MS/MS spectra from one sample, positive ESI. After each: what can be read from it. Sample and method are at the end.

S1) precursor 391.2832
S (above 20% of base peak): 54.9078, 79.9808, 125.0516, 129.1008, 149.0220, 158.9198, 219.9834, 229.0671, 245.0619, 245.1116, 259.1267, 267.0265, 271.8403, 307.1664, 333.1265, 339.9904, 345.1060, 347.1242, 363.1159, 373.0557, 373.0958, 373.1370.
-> Small ions: 149.0220 C8H5O3+. Possible markers: 149.0220 (phthalate). tR 0.8 min.

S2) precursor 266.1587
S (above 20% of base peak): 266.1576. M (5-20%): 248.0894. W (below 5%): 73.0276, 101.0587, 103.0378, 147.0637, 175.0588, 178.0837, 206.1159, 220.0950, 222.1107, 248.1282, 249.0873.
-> Tentative composition C11H24NO6+. This spectrum alone may not be enough to confirm it. tR 0.8 min.

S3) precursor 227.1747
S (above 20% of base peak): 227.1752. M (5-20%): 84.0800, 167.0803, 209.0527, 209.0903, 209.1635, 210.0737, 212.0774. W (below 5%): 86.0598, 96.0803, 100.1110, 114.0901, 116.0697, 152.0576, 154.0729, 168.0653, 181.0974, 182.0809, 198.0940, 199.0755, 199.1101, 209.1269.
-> Tentative composition C12H23N2O2+. tR 0.8 min.

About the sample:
Source given for the study: environmental samples
MS platform: LTQ Orbitrap Elite
Study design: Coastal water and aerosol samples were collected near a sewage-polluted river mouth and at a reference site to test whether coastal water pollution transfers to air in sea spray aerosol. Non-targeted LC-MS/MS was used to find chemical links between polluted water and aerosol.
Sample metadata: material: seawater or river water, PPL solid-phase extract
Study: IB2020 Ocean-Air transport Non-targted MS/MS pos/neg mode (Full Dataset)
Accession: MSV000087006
